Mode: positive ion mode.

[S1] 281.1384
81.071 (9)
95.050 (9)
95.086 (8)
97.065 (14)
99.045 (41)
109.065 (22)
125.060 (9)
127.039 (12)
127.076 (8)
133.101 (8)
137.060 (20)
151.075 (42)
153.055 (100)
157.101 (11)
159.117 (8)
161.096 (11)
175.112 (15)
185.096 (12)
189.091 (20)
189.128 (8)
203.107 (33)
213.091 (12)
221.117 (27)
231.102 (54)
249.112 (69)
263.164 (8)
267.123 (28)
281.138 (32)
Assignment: C15H21O5+; most likely C15H20O5 as [M+H]+. No structure assigned. (p = 0.89). tR 474 s.
Peak assignments: m/z 81.071 C6H9+; m/z 95.050 C6H7O+; m/z 95.086 C7H11+; m/z 97.065 C6H9O+; m/z 99.045 C5H7O2+; m/z 109.065 C7H9O+; m/z 125.060 C7H9O2+; m/z 127.039 C6H7O3+; m/z 127.076 C7H11O2+; m/z 137.060 C8H9O2+; m/z 151.075 C9H11O2+; m/z 153.055 C8H9O3+; m/z 157.101 C12H13+; m/z 159.117 C12H15+; m/z 161.096 C11H13O+; m/z 175.112 C12H15O+; m/z 185.096 C13H13O+; m/z 189.091 C12H13O2+; m/z 189.128 C13H17O+; m/z 203.107 C13H15O2+; m/z 213.091 C14H13O2+; m/z 221.117 C13H17O3+; m/z 231.102 C14H15O3+; m/z 249.112 C14H17O4+; m/z 267.123 C14H19O5+; m/z 281.138 precursor

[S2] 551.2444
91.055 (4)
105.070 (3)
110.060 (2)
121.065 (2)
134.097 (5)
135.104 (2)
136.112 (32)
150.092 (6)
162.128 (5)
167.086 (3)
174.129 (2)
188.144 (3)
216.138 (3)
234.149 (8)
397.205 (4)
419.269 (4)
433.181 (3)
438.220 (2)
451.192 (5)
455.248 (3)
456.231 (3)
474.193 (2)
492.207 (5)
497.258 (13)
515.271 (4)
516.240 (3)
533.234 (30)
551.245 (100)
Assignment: Fragments with one fitting formula: 174.129 C12H16N+, 162.128 C11H16N+, 150.092 C9H12NO+, 136.112 C9H14N+, 134.097 C9H12N+, 121.065 C8H9O+, 110.060 C6H8NO+, 105.070 C8H9+, 91.055 C7H7+. Tentative formulas, best first: C29H41Cl2N2O4+ 0.12. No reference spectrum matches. tR 455 s.

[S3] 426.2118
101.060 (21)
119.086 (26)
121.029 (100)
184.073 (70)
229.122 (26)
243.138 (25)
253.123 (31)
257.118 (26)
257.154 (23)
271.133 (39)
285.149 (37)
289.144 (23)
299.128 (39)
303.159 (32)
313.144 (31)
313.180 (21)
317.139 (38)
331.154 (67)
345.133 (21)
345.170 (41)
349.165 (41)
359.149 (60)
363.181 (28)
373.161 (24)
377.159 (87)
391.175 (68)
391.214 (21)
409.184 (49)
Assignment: Fragments with one fitting formula: 119.086 C9H11+, 101.060 C5H9O2+. No confident formula. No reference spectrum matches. tR 475 s.

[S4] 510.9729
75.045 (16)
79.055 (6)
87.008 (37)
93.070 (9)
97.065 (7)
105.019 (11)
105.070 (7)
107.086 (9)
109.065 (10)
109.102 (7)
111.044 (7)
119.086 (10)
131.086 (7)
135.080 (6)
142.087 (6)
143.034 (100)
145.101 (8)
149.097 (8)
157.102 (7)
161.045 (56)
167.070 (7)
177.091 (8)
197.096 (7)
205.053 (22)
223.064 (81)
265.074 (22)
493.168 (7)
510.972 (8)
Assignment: Fragments with one fitting formula: 161.045 C6H9O5+, 157.102 C12H13+, 149.097 C10H13O+, 142.087 C7H12NO2+, 135.080 C9H11O+, 131.086 C10H11+, 119.086 C9H11+, 111.044 C6H7O2+, 109.102 C8H13+, 109.065 C7H9O+, 107.086 C8H11+, 105.070 C8H9+, 105.019 C3H5O4+, 97.065 C6H9O+, 93.070 C7H9+, 87.008 C3H3O3+, 79.055 C6H7+. No confident formula. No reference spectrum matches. tR 469 s.

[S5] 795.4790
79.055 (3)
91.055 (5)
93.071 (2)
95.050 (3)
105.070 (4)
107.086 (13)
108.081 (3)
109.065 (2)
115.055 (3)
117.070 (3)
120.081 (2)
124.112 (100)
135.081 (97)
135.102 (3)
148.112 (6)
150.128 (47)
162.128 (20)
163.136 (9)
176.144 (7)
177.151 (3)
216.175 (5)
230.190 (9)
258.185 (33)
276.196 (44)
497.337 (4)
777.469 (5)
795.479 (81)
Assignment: Fragments with one fitting formula: 162.128 C11H16N+, 150.128 C10H16N+, 148.112 C10H14N+, 135.081 C9H11O+, 124.112 C8H14N+, 107.086 C8H11+, 91.055 C7H7+. No confident formula. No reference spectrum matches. tR 475 s.

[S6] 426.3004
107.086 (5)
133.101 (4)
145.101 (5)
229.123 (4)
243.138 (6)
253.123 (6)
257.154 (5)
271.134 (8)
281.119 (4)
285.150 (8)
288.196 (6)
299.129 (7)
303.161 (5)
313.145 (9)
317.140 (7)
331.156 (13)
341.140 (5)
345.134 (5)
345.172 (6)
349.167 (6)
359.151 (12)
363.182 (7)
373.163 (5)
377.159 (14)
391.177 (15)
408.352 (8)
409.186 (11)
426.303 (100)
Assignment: Fragments with one fitting formula: 107.086 C8H11+. No confident formula. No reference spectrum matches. tR 454 s.

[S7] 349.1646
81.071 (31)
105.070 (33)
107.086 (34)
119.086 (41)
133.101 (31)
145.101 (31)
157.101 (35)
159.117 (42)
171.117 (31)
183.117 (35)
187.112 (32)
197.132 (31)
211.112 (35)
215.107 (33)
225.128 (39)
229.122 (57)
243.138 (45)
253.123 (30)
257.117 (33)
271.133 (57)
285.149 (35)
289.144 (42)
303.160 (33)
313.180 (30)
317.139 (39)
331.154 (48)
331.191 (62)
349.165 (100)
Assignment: The ion is C19H25O6+. (p = 1.00). tR 463 s.
Peak assignments: m/z 81.071 C6H9+; m/z 105.070 C8H9+; m/z 107.086 C8H11+; m/z 119.086 C9H11+; m/z 157.101 C12H13+; m/z 159.117 C12H15+; m/z 171.117 C13H15+; m/z 183.117 C14H15+; m/z 187.112 C13H15O+; m/z 211.112 C15H15O+; m/z 215.107 C14H15O2+; m/z 225.128 C16H17O+; m/z 229.122 C15H17O2+; m/z 243.138 C16H19O2+; m/z 253.123 C17H17O2+; m/z 271.133 C17H19O3+; m/z 285.149 C18H21O3+; m/z 289.144 C17H21O4+; m/z 303.160 C18H23O4+; m/z 317.139 C18H21O5+; m/z 349.165 precursor

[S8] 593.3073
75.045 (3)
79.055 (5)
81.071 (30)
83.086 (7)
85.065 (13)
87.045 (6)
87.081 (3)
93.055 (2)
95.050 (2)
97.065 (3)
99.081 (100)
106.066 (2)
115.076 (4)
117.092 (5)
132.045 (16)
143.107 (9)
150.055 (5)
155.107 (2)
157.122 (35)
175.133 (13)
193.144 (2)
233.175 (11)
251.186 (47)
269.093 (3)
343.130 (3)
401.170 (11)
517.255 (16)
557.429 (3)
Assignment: C30H45N2O10+; most likely C30H44N2O10 as [M+H]+. No structure assigned. (p = 0.89). tR 477 s.
Peak assignments: m/z 79.055 C6H7+; m/z 81.071 C6H9+; m/z 83.086 C6H11+; m/z 85.065 C5H9O+; m/z 87.045 C4H7O2+; m/z 99.081 C6H11O+; m/z 115.076 C6H11O2+; m/z 117.092 C6H13O2+; m/z 132.045 C8H6NO+; m/z 143.107 C8H15O2+; m/z 150.055 C8H8NO2+; m/z 157.122 C9H17O2+; m/z 175.133 C9H19O3+; m/z 233.175 C12H25O4+; m/z 251.186 C12H27O5+; m/z 401.170 C18H27NO9+•; m/z 517.255 C27H37N2O8+

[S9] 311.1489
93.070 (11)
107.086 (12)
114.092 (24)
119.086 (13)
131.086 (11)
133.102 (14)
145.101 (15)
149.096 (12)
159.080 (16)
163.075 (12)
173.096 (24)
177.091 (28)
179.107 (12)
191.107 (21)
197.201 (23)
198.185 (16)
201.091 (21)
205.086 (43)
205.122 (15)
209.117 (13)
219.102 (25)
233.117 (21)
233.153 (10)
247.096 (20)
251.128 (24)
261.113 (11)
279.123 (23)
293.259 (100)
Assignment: C16H23O6+; most likely C16H22O6 as [M+H]+. No structure assigned. (p = 0.92). tR 470 s.
Peak assignments: m/z 93.070 C7H9+; m/z 107.086 C8H11+; m/z 119.086 C9H11+; m/z 131.086 C10H11+; m/z 149.096 C10H13O+; m/z 159.080 C11H11O+; m/z 163.075 C10H11O2+; m/z 173.096 C12H13O+; m/z 177.091 C11H13O2+; m/z 179.107 C11H15O2+; m/z 191.107 C12H15O2+; m/z 201.091 C13H13O2+; m/z 205.086 C12H13O3+; m/z 205.122 C13H17O2+; m/z 219.102 C13H15O3+; m/z 233.117 C14H17O3+; m/z 247.096 C14H15O4+; m/z 261.113 C15H17O4+
Ranked candidates for C16H22O6 [M+H]+: COC(=O)CCc1oc(CCCC(C)=O)c(C)c1C(=O)OC, p=0.14; trimethyl 6,7-dimethylidenecyclooctane-1,1,4-tricarboxylate, C=C1CC(C(=O)OC)CCC(C(=O)OC)(C(=O)OC)CC1=C, p=0.03; something else, p=0.83

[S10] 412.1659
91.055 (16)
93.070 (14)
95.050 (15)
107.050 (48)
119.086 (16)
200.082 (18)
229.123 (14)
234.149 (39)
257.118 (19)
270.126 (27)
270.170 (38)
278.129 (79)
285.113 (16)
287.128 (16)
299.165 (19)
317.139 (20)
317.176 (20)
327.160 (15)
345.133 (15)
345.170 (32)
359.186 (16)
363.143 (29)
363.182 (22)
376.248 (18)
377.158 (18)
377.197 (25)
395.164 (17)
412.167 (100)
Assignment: [M+H]+ of C25H21N3O3; probably Coelenteramide, O=C(Cc1ccc(O)cc1)Nc1ncc(-c2ccc(O)cc2)nc1Cc1ccccc1 or a near isomer. tR 478 s.

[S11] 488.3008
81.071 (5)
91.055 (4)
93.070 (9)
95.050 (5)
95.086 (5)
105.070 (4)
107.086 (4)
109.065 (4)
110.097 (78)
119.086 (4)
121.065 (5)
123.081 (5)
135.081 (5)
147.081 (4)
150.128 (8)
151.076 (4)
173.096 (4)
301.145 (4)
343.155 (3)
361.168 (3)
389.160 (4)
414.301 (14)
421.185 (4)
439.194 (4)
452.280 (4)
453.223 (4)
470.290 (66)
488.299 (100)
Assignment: Neutral losses: C2H2O3 to 414.301. Fragments with one fitting formula: 150.128 C10H16N+, 135.081 C9H11O+, 123.081 C8H11O+, 121.065 C8H9O+, 119.086 C9H11+, 110.097 C7H12N+, 109.065 C7H9O+, 107.086 C8H11+, 105.070 C8H9+, 95.086 C7H11+, 95.050 C6H7O+, 93.070 C7H9+, 81.071 C6H9+. No confident formula. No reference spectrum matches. tR 478 s.

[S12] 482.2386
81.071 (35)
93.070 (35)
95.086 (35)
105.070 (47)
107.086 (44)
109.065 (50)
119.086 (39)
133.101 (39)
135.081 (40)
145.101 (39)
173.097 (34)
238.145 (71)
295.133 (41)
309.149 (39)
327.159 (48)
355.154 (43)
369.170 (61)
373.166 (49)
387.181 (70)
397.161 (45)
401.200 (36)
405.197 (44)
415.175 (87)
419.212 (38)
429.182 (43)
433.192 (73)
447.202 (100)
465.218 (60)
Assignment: The ion is C24H36NO9+. This scan alone may not settle the call. (p = 0.95). tR 463 s.
Peak assignments: m/z 81.071 C6H9+; m/z 93.070 C7H9+; m/z 95.086 C7H11+; m/z 105.070 C8H9+; m/z 107.086 C8H11+; m/z 109.065 C7H9O+; m/z 119.086 C9H11+; m/z 135.081 C9H11O+; m/z 173.097 C12H13O+; m/z 238.145 C13H20NO3+; m/z 355.154 C21H23O5+; m/z 369.170 C22H25O5+; m/z 373.166 C21H25O6+; m/z 387.181 C22H27O6+; m/z 447.202 C24H31O8+

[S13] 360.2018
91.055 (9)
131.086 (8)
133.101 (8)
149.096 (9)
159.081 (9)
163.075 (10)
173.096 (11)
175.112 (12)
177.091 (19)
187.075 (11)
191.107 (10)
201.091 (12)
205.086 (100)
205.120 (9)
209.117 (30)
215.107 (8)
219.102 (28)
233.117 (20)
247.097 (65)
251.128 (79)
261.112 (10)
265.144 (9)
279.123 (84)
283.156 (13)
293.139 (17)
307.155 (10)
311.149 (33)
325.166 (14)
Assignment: Likely calcium adduct ion: CaC12H33N4O4Na+. (p = 0.62). tR 469 s.

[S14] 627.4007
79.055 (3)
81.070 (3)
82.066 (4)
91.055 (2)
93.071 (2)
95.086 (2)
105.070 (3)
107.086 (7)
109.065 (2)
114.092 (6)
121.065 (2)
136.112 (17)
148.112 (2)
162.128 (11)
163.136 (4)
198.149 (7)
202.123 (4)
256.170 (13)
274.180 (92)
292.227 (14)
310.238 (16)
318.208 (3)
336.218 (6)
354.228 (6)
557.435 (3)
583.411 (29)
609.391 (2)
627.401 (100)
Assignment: C36H55N2O7+; most likely C36H54N2O7 as [M+H]+. No structure assigned. (p = 0.86). tR 466 s.
Peak assignments: m/z 107.086 C8H11+; m/z 114.092 C6H12NO+; m/z 136.112 C9H14N+; m/z 162.128 C11H16N+; m/z 198.149 C11H20NO2+; m/z 256.170 C17H22NO+; m/z 274.180 C17H24NO2+; m/z 310.238 C18H32NO3+; m/z 336.218 C19H30NO4+; m/z 354.228 C19H32NO5+; m/z 627.401 precursor

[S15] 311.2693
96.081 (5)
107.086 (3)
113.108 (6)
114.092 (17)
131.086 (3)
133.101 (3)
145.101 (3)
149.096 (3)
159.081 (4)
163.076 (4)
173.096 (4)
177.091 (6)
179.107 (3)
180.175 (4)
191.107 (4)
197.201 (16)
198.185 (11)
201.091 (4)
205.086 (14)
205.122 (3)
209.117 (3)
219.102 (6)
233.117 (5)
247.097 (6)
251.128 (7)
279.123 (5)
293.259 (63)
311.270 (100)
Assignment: C18H35N2O2+; most likely C18H34N2O2 as [M+H]+. No structure assigned. (p = 0.77). tR 469 s.
Peak assignments: m/z 96.081 C6H10N+; m/z 107.086 C8H11+; m/z 113.108 C6H13N2+; m/z 114.092 C6H12NO+; m/z 131.086 C10H11+; m/z 149.096 C10H13O+; m/z 159.081 C11H11O+; m/z 163.076 C10H11O2+; m/z 180.175 C12H22N+; m/z 197.201 C12H25N2+; m/z 198.185 C12H24NO+; m/z 293.259 C18H33N2O+; m/z 311.270 precursor
Ranked candidates for C18H34N2O2 [M+H]+: 1,8-diazacycloicosane-2,9-dione, O=C1CCCCCCCCCCCNC(=O)CCCCCN1, p=0.22; something else, p=0.78

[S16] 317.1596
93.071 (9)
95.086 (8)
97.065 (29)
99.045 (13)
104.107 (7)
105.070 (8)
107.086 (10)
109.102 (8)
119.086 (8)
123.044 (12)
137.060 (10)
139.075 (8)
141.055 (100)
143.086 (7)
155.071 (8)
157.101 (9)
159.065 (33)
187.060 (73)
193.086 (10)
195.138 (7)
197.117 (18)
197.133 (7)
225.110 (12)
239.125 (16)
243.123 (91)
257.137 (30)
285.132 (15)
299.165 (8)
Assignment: C15H25O7+; most likely C15H24O7 as [M+H]+. No structure assigned. (p = 0.87). tR 462 s.
Peak assignments: m/z 93.071 C7H9+; m/z 95.086 C7H11+; m/z 97.065 C6H9O+; m/z 99.045 C5H7O2+; m/z 105.070 C8H9+; m/z 107.086 C8H11+; m/z 109.102 C8H13+; m/z 119.086 C9H11+; m/z 123.044 C7H7O2+; m/z 137.060 C8H9O2+; m/z 139.075 C8H11O2+; m/z 141.055 C7H9O3+; m/z 143.086 C11H11+; m/z 155.071 C8H11O3+; m/z 157.101 C12H13+; m/z 159.065 C7H11O4+; m/z 187.060 C8H11O5+; m/z 195.138 C12H19O2+; m/z 197.117 C11H17O3+

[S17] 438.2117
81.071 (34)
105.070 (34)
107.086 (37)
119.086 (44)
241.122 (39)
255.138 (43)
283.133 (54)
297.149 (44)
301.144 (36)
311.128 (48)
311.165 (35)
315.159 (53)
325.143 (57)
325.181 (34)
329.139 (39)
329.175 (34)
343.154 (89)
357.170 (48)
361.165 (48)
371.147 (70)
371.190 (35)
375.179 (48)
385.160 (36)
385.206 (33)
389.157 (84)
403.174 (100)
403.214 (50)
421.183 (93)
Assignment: The ion is C22H32NO8+. Likely class: Prenol lipids. (p = 1.00). tR 463 s.
Peak assignments: m/z 81.071 C6H9+; m/z 105.070 C8H9+; m/z 107.086 C8H11+; m/z 119.086 C9H11+; m/z 241.122 C16H17O2+; m/z 255.138 C17H19O2+; m/z 297.149 C19H21O3+; m/z 301.144 C18H21O4+; m/z 311.128 C19H19O4+; m/z 311.165 C20H23O3+; m/z 315.159 C19H23O4+; m/z 325.181 C21H25O3+; m/z 329.139 C19H21O5+; m/z 329.175 C20H25O4+; m/z 357.170 C21H25O5+; m/z 361.165 C20H25O6+

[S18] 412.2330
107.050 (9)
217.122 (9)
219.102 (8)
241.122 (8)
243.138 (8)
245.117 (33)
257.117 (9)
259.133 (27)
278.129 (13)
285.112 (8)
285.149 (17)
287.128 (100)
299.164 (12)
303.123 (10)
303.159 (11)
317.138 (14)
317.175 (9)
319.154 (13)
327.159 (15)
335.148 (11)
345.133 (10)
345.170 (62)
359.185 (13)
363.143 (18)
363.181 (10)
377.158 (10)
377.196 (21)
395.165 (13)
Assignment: C21H34NO7+; most likely C21H30O7 as [M+NH4]+. No structure assigned. tR 473 s.

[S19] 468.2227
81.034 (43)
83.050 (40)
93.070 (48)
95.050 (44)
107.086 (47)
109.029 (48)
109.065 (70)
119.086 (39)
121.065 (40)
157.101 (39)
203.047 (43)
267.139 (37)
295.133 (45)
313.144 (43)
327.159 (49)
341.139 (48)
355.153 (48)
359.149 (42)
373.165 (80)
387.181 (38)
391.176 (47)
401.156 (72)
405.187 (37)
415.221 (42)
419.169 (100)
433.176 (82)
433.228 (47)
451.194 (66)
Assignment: The ion is C23H34NO9+. (p = 1.00). tR 462 s.
Peak assignments: m/z 81.034 C5H5O+; m/z 83.050 C5H7O+; m/z 93.070 C7H9+; m/z 95.050 C6H7O+; m/z 107.086 C8H11+; m/z 109.029 C6H5O2+; m/z 109.065 C7H9O+; m/z 119.086 C9H11+; m/z 121.065 C8H9O+; m/z 157.101 C12H13+; m/z 327.159 C20H23O4+; m/z 341.139 C20H21O5+; m/z 373.165 C21H25O6+; m/z 387.181 C22H27O6+; m/z 391.176 C21H27O7+; m/z 415.221 C20H33NO8+•

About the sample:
Source given for the study: environmental samples
Acquired on: Q Exactive
Preparation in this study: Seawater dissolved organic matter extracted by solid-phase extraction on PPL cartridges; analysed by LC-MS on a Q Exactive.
Extract: solid-phase extraction, PPL cartridge
Material: seawater dissolved organic matter
Setting: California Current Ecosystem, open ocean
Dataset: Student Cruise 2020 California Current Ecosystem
Tags: DOM, Ocean, CCE
MassIVE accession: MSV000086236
